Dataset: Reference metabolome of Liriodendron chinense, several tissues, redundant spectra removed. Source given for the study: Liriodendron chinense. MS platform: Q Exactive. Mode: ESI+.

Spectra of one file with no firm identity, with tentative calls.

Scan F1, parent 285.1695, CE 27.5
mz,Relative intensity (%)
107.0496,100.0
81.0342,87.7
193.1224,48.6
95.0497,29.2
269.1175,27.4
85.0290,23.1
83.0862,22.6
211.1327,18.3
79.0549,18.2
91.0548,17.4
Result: Likely formula C15H24O5 ([M+H]+, ion C15H25O5+).
Ranked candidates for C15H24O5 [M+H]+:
  O=C(CCCCCCCc1ccco1)OCC(O)CO (in silico), p=0.11
  CCC=CCC1C(=O)CCC1CC(=O)OCC(O)CO, p=0.10
  other, p=0.79
Peak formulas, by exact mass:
  m/z 79.0549 C6H7+
  m/z 81.0342 C5H5O+
  m/z 83.0862 C6H11+
  m/z 85.0290 C4H5O2+
  m/z 91.0548 C7H7+ (C8H18O5 lost)
  m/z 95.0497 C6H7O+ (C9H18O4 lost)
  m/z 107.0496 C7H7O+ (C8H18O4 lost)
  m/z 193.1224 C12H17O2+ (C3H8O3 lost)
  m/z 211.1327 C12H19O3+ (C3H6O2 lost)

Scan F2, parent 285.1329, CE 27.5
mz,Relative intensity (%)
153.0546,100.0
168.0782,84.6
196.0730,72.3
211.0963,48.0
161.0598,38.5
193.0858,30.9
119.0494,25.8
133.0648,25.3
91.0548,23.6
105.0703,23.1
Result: Likely formula C14H20O6 ([M+H]+, ion C14H21O6+).
Peak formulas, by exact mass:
  m/z 91.0548 C7H7+ (C7H14O6 lost)
  m/z 105.0703 C8H9+ (C6H12O6 lost)
  m/z 119.0494 C8H7O+ (C6H14O5 lost)
  m/z 133.0648 C9H9O+ (C5H12O5 lost)
  m/z 153.0546 C8H9O3+ (C6H12O3 lost)
  m/z 168.0782 C9H12O3+•
  m/z 193.0858 C11H13O3+ (C3H8O3 lost)
  m/z 196.0730 C10H12O4+•
  m/z 211.0963 C11H15O4+ (C3H6O2 lost)

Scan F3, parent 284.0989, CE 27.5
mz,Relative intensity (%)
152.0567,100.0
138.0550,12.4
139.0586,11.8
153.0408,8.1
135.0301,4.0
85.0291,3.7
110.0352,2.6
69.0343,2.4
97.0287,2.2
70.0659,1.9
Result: [M+H]+ of C10H13N5O5; a weak lead is Guanosine, Nc1nc2c(ncn2C2OC(CO)C(O)C2O)c(=O)[nH]1 or something close to it.
Ranked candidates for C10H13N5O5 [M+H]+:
  Guanosine, Nc1nc2c(ncn2C2OC(CO)C(O)C2O)c(=O)[nH]1, p=0.09
  Nc1[nH]c(=O)nc2c1ncn2C1(O)C(O)COC1CO, p=0.04
  other, p=0.87
Peak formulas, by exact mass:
  m/z 135.0301 C5H3N4O+ (C5H11NO4 lost)
  m/z 138.0550 C7H8NO2+ (C3H6N4O3 lost)
  m/z 152.0567 C5H6N5O+ (C5H8O4 lost)
  m/z 153.0408 C5H5N4O2+ (C5H9NO3 lost)

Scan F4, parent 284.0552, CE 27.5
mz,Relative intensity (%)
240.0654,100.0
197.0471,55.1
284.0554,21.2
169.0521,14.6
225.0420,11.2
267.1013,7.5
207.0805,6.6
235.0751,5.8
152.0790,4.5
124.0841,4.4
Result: Likely formula C15H9NO5 ([M+H]+, ion C15H10NO5+).
Peak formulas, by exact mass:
  m/z 169.0521 C11H7NO+•
  m/z 197.0471 C12H7NO2+•
  m/z 225.0420 C13H7NO3+•
  m/z 240.0654 C14H10NO3+ (CO2 lost)
  m/z 284.0554 C15H10NO5+ (precursor)

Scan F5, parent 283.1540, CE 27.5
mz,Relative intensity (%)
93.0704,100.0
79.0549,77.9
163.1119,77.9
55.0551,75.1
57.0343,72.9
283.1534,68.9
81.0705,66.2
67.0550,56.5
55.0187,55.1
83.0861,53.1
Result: Likely formula C15H22O5 ([M+H]+, ion C15H23O5+).
Peak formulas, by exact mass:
  m/z 55.0187 C3H3O+
  m/z 55.0551 C4H7+
  m/z 57.0343 C3H5O+
  m/z 67.0550 C5H7+
  m/z 79.0549 C6H7+
  m/z 81.0705 C6H9+
  m/z 83.0861 C6H11+
  m/z 93.0704 C7H9+ (C8H14O5 lost)
  m/z 163.1119 C11H15O+ (C4H8O4 lost)
  m/z 283.1534 C15H23O5+ (precursor)

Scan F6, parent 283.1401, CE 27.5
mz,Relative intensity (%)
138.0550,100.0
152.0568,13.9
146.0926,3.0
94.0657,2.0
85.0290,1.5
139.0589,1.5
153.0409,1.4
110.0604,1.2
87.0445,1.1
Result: Low-mass fragments fit 138.0550 C7H8NO2+. Tentative formulas, best first: C12H19N4O4+ (78% of fragment height). Top candidate: [M+H]+ of C12H18N4O4.

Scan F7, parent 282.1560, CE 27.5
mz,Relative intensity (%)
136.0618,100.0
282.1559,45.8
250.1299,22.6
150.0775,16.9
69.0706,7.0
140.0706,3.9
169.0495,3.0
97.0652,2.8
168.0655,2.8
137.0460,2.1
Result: Likely formula C12H19N5O3 ([M+H]+, ion C12H20N5O3+).
Peak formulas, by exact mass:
  m/z 69.0706 C5H9+
  m/z 136.0618 C5H6N5+ (C7H14O3 lost)
  m/z 150.0775 C6H8N5+ (C6H12O3 lost)
  m/z 250.1299 C11H16N5O2+ (CH4O lost)
  m/z 282.1559 C12H20N5O3+ (precursor)

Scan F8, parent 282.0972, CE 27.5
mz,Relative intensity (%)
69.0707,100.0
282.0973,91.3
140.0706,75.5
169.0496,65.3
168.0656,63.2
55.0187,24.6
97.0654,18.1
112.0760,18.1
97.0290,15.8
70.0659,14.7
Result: Ion formula probably C13H16NO6+.
Peak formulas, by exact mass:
  m/z 55.0187 C3H3O+
  m/z 69.0707 C5H9+
  m/z 70.0659 C4H8N+
  m/z 97.0290 C5H5O2+ (C8H11NO4 lost)
  m/z 97.0654 C6H9O+ (C7H7NO5 lost)
  m/z 112.0760 C6H10NO+ (C7H6O5 lost)
  m/z 140.0706 C7H10NO2+ (C6H6O4 lost)
  m/z 168.0656 C8H10NO3+ (C5H6O3 lost)
  m/z 169.0496 C8H9O4+ (C5H7NO2 lost)
  m/z 282.0973 C13H16NO6+ (precursor)

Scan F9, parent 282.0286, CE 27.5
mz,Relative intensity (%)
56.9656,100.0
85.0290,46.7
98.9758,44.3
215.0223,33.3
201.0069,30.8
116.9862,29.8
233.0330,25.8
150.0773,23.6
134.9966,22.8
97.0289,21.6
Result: Low-mass fragments fit 97.0289 C5H5O2+.

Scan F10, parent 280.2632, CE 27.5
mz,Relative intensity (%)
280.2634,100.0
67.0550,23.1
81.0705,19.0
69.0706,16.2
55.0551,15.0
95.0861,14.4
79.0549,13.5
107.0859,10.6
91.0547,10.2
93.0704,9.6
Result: A weak lead: SPB 18:2;O2, C18H35NO2, [M+H-H2O]+.
Peak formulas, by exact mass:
  m/z 55.0551 C4H7+
  m/z 67.0550 C5H7+
  m/z 69.0706 C5H9+
  m/z 79.0549 C6H7+
  m/z 81.0705 C6H9+ (C12H25NO lost)
  m/z 91.0547 C7H7+ (C11H27NO lost)
  m/z 93.0704 C7H9+ (C11H25NO lost)
  m/z 95.0861 C7H11+ (C11H23NO lost)
  m/z 107.0859 C8H11+ (C10H23NO lost)
  m/z 280.2634 C18H34NO+ (precursor)

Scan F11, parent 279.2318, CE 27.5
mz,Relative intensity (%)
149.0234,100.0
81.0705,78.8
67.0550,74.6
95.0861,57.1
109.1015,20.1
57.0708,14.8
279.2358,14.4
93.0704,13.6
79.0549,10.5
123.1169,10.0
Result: The ion is C18H31O2+.
Peak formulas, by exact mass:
  m/z 57.0708 C4H9+
  m/z 67.0550 C5H7+
  m/z 79.0549 C6H7+
  m/z 81.0705 C6H9+ (C12H22O2 lost)
  m/z 93.0704 C7H9+ (C11H22O2 lost)
  m/z 95.0861 C7H11+ (C11H20O2 lost)
  m/z 109.1015 C8H13+ (C10H18O2 lost)
  m/z 123.1169 C9H15+ (C9H16O2 lost)

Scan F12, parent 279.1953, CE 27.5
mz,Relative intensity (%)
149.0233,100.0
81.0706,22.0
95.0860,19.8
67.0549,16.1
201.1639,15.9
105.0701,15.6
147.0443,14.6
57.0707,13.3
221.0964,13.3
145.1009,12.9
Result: The ion is C17H27O3+.
Peak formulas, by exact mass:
  m/z 57.0707 C4H9+
  m/z 67.0549 C5H7+
  m/z 81.0706 C6H9+ (C11H18O3 lost)
  m/z 95.0860 C7H11+ (C10H16O3 lost)
  m/z 105.0701 C8H9+ (C9H18O3 lost)
  m/z 145.1009 C11H13+ (C6H14O3 lost)
  m/z 147.0443 C9H7O2+ (C8H20O lost)
  m/z 201.1639 C15H21+ (C2H6O3 lost)

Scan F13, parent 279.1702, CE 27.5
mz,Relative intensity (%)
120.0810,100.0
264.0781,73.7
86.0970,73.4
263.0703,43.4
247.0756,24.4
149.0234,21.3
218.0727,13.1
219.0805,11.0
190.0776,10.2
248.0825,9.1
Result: [M+H]+ of C15H22N2O3; a weak lead is H-Leu-Phe-OH, CC(C)CC(N)C(=O)NC(Cc1ccccc1)C(=O)O or something close to it. Likely class: Carboxylic acids and derivatives.
Ranked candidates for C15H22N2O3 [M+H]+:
  H-Leu-Phe-OH, CC(C)CC(N)C(=O)NC(Cc1ccccc1)C(=O)O, p=0.10
  other, p=0.90
Peak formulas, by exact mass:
  m/z 86.0970 C5H12N+ (C10H11NO3 lost)
  m/z 120.0810 C8H10N+ (C7H13NO3 lost)
  m/z 149.0234 C8H5O3+ (C7H18N2 lost)

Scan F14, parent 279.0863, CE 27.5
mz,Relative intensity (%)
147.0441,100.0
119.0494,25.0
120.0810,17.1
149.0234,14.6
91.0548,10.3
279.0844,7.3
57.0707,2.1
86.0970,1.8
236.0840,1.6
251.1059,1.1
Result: Losses from the precursor: C5H8O4 to 147.0441. Low-mass fragments fit 120.0810 C8H10N+, 91.0548 C7H7+. Often a marker: 120.0810 (phenylalanine immonium); isomers are possible.

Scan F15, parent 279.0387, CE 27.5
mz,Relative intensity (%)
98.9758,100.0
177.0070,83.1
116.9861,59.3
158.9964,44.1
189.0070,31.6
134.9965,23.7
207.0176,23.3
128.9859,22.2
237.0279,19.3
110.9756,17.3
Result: Probably not a sample metabolite as such: calcium adduct ion, CaC8H15O8+.

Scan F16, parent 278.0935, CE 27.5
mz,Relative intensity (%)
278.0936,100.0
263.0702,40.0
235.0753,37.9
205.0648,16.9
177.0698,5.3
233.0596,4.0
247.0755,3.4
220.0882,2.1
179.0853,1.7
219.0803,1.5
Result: Tentative formulas, best first: C14H17NO3P+ (84% of fragment height).

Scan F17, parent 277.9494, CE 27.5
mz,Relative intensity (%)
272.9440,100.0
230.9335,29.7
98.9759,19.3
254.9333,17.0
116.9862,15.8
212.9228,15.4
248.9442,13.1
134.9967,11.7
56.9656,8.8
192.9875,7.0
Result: Reads as inorganic or metal-containing ion.

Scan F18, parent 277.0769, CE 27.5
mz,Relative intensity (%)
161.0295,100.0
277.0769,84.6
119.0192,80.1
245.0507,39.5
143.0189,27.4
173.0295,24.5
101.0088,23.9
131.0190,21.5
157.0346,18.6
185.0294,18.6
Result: Losses from the precursor: CH4O to 245.0507, C6H10O4 to 131.0190.

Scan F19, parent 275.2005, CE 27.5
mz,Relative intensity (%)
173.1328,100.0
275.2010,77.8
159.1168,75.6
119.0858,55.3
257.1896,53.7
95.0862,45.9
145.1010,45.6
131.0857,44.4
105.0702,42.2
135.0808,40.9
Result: Losses from the precursor: H2O to 257.1896. Low-mass fragments fit 173.1328 C13H17+, 159.1168 C12H15+, 145.1010 C11H13+, 135.0808 C9H11O+, 131.0857 C10H11+, 119.0858 C9H11+, 105.0702 C8H9+.

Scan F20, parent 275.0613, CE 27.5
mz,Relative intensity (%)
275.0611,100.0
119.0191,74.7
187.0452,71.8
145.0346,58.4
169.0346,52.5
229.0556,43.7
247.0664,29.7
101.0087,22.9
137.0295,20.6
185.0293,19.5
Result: Losses from the precursor: CO to 247.0664, CH2O2 to 229.0556.

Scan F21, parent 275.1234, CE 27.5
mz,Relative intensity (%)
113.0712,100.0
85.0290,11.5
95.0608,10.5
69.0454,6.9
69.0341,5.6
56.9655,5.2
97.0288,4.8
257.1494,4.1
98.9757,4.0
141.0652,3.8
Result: Likely formula C11H18N2O6 ([M+H]+, ion C11H19N2O6+). Likely class: Organooxygen compounds.
Peak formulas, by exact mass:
  m/z 69.0341 C4H5O+
  m/z 69.0454 C3H5N2+
  m/z 85.0290 C4H5O2+ (C7H14N2O4 lost)
  m/z 95.0608 C5H7N2+ (C6H12O6 lost)
  m/z 97.0288 C5H5O2+ (C6H14N2O4 lost)
  m/z 113.0712 C5H9N2O+ (C6H10O5 lost)

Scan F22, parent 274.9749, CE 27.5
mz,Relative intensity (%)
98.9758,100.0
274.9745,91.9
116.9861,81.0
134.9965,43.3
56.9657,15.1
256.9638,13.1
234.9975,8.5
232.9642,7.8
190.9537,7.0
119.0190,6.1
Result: Reads as inorganic or metal-containing ion.

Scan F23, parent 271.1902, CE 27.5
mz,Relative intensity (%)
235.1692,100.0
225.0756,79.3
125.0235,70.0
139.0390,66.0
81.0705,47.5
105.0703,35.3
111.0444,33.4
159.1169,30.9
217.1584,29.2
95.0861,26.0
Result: Losses from the precursor: 2 H2O to 235.1692, 3 H2O to 217.1584. Low-mass fragments fit 111.0444 C6H7O2+, 95.0861 C7H11+.

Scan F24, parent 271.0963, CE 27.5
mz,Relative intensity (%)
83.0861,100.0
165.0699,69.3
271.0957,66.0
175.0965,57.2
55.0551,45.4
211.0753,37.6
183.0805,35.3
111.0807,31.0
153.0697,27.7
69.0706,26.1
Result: The ion is C16H15O4+.
Peak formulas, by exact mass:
  m/z 55.0551 C4H7+
  m/z 69.0706 C5H9+
  m/z 153.0697 C12H9+ (C4H6O4 lost)
  m/z 165.0699 C13H9+ (C3H6O4 lost)
  m/z 183.0805 C13H11O+ (C3H4O3 lost)
  m/z 211.0753 C14H11O2+ (C2H4O2 lost)
  m/z 271.0957 C16H15O4+ (precursor)

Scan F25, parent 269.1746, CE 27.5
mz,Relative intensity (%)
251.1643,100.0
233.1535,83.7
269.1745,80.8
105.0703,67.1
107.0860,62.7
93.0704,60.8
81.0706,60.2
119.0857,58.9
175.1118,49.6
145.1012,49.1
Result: Losses from the precursor: H2O to 251.1643, 2 H2O to 233.1535. Low-mass fragments fit 119.0857 C9H11+, 107.0860 C8H11+, 105.0703 C8H9+, 93.0704 C7H9+.

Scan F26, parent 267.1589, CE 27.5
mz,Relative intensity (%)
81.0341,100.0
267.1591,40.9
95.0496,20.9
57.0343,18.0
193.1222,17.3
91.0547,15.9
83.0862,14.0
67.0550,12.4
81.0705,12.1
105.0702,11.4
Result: Likely formula C15H22O4 ([M+H]+, ion C15H23O4+).
Ranked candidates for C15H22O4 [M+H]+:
  O=C(CCCCCCCc1ccco1)OCC1CO1 (in silico), p=0.14
  other, p=0.86
Peak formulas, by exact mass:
  m/z 57.0343 C3H5O+
  m/z 67.0550 C5H7+
  m/z 81.0341 C5H5O+ (C10H18O3 lost)
  m/z 81.0705 C6H9+ (C9H14O4 lost)
  m/z 83.0862 C6H11+ (C9H12O4 lost)
  m/z 91.0547 C7H7+ (C8H16O4 lost)
  m/z 95.0496 C6H7O+ (C9H16O3 lost)
  m/z 105.0702 C8H9+ (C7H14O4 lost)
  m/z 193.1222 C12H17O2+ (C3H6O2 lost)
  m/z 267.1591 C15H23O4+ (precursor)

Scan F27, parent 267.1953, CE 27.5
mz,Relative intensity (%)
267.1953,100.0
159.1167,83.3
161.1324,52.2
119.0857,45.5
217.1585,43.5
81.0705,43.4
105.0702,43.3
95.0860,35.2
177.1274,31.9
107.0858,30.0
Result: The ion is C16H27O3+.
Peak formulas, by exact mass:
  m/z 81.0705 C6H9+ (C10H18O3 lost)
  m/z 95.0860 C7H11+ (C9H16O3 lost)
  m/z 105.0702 C8H9+ (C8H18O3 lost)
  m/z 107.0858 C8H11+ (C8H16O3 lost)
  m/z 119.0857 C9H11+ (C7H16O3 lost)
  m/z 161.1324 C12H17+ (C4H10O3 lost)
  m/z 177.1274 C12H17O+ (C4H10O2 lost)
  m/z 217.1585 C15H21O+ (CH6O2 lost)
  m/z 267.1953 C16H27O3+ (precursor)

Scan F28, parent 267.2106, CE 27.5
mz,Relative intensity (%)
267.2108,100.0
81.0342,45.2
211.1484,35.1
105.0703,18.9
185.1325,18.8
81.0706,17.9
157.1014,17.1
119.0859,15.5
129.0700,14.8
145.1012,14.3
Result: The ion is C20H27+.
Peak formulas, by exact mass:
  m/z 81.0706 C6H9+ (C14H18 lost)
  m/z 105.0703 C8H9+ (C12H18 lost)
  m/z 119.0859 C9H11+ (C11H16 lost)
  m/z 129.0700 C10H9+ (C10H18 lost)
  m/z 145.1012 C11H13+ (C9H14 lost)
  m/z 157.1014 C12H13+ (C8H14 lost)
  m/z 185.1325 C14H17+ (C6H10 lost)
  m/z 211.1484 C16H19+ (C4H8 lost)
  m/z 267.2108 C20H27+ (precursor)

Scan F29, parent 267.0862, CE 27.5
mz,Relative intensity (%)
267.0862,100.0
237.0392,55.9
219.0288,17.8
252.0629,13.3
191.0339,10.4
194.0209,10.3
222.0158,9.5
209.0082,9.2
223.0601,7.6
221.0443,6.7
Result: [M+H]+ of C13H14O6; best candidate, uncertain: 5,6,7,8-Tetramethoxycoumarin, COc1c(OC)c(OC)c2oc(=O)ccc2c1OC.
Ranked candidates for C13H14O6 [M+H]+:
  5,6,7,8-Tetramethoxycoumarin, COc1c(OC)c(OC)c2oc(=O)ccc2c1OC, p=0.58
  8-hydroxy-5,6,7-trimethoxy-3-methylisochromen-1-one, COc1c(OC)c(O)c2c(=O)oc(C)cc2c1OC, p=0.05
  other, p=0.37
Peak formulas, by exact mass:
  m/z 191.0339 C10H7O4+ (C3H8O2 lost)
  m/z 194.0209 C9H6O5+•
  m/z 209.0082 C9H5O6+ (C4H10 lost)
  m/z 219.0288 C11H7O5+ (C2H8O lost)
  m/z 221.0443 C11H9O5+ (C2H6O lost)
  m/z 223.0601 C11H11O5+ (C2H4O lost)
  m/z 237.0392 C11H9O6+ (C2H6 lost)
  m/z 252.0629 C12H12O6+•
  m/z 267.0862 C13H15O6+ (precursor)

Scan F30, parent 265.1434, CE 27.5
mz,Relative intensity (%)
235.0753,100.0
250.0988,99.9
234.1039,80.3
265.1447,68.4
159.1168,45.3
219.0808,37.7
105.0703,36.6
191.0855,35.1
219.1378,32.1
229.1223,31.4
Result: Likely formula C15H20O4 ([M+H]+, ion C15H21O4+).

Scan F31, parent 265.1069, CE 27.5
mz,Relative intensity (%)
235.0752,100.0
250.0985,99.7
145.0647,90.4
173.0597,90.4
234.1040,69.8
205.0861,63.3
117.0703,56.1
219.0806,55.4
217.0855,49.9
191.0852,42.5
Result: Ion formula probably C14H17O5+.

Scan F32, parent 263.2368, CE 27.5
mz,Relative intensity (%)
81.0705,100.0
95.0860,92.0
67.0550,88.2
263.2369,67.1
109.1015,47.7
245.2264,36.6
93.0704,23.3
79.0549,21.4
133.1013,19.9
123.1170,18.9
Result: The ion is C18H31O+.
Peak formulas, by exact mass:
  m/z 67.0550 C5H7+ (C13H24O lost)
  m/z 79.0549 C6H7+ (C12H24O lost)
  m/z 81.0705 C6H9+ (C12H22O lost)
  m/z 93.0704 C7H9+ (C11H22O lost)
  m/z 95.0860 C7H11+ (C11H20O lost)
  m/z 109.1015 C8H13+ (C10H18O lost)
  m/z 123.1170 C9H15+ (C9H16O lost)
  m/z 133.1013 C10H13+ (C8H18O lost)
  m/z 245.2264 C18H29+ (H2O lost)
  m/z 263.2369 C18H31O+ (precursor)

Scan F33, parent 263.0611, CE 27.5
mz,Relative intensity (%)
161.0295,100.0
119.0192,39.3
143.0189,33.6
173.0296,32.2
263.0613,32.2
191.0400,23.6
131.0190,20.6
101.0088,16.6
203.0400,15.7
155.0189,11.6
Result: Losses from the precursor: C2H4O2 to 203.0400, C5H8O4 to 131.0190, C6H10O5 to 101.0088.

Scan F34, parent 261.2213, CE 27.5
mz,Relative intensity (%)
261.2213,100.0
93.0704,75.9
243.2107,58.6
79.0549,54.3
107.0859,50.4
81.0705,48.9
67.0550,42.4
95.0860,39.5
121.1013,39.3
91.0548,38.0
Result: A weak lead: FA 18:3, C18H30O2, [M+H-H2O]+.
Peak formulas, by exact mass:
  m/z 67.0550 C5H7+ (C13H22O lost)
  m/z 79.0549 C6H7+ (C12H22O lost)
  m/z 81.0705 C6H9+ (C12H20O lost)
  m/z 91.0548 C7H7+ (C11H22O lost)
  m/z 93.0704 C7H9+ (C11H20O lost)
  m/z 95.0860 C7H11+ (C11H18O lost)
  m/z 107.0859 C8H11+ (C10H18O lost)
  m/z 121.1013 C9H13+ (C9H16O lost)
  m/z 243.2107 C18H27+ (H2O lost)
  m/z 261.2213 C18H29O+ (precursor)
